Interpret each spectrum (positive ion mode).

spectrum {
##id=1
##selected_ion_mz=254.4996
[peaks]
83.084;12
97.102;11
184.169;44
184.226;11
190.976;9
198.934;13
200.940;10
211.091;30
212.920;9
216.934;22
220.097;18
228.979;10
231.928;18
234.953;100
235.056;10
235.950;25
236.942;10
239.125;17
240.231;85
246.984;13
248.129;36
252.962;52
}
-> Formula: undetermined. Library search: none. It comes off at 4.9 min.

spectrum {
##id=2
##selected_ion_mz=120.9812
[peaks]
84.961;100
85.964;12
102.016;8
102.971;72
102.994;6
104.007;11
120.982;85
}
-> Likely inorganic or metal-containing ion. This scan alone may not settle the call. Confidence 0.72. It comes off at 5.0 min.

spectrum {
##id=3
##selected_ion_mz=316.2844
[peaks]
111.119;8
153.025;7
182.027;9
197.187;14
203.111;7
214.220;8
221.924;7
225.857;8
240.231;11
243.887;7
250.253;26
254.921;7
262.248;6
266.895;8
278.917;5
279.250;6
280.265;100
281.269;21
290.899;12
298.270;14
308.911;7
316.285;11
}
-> Tentative composition C18H38NO3+. Confidence 0.88. It comes off at 4.8 min.
Peak assignments: 111.119 = C8H15+; 240.231 = C15H30NO+ (loss of C3H8O2); 250.253 = C17H32N+ (loss of CH6O3); 280.265 = C18H34NO+ (loss of 2 H2O); 316.285 = precursor

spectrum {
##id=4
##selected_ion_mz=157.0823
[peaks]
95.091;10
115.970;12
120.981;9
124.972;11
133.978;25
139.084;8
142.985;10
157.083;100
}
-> Likely inorganic or metal-containing ion. This scan alone may not settle the call. Confidence 0.67. It comes off at 4.8 min.

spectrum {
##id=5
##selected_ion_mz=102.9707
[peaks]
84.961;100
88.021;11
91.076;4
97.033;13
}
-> Likely inorganic or metal-containing ion. This scan alone may not settle the call. Confidence 0.78. It comes off at 4.8 min.

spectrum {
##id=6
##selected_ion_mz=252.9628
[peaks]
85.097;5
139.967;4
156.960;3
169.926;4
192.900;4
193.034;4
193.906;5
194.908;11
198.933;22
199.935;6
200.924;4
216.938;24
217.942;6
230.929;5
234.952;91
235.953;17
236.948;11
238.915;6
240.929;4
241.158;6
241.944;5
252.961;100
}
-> Likely inorganic or metal-containing ion. Confidence 0.80. It comes off at 4.8 min.

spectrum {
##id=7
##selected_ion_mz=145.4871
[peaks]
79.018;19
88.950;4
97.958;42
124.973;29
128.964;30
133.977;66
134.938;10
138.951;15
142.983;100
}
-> Likely inorganic or metal-containing ion. This scan alone may not settle the call. Confidence 0.77. It comes off at 4.9 min.

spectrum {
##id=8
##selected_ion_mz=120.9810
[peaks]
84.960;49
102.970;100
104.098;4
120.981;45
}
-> Likely inorganic or metal-containing ion. This scan alone may not settle the call. Confidence 0.76. It comes off at 4.8 min.

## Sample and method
Organism or sample type: Homo sapiens
MS platform: maXis
Run details: material: facial skin swab; method: C18 reverse phase, ESI positive, maXis; extract: ethanol-water 1:1; clinical group: healthy
Project: Shiseido skin samples
Tags: skin, beauty products
Accession: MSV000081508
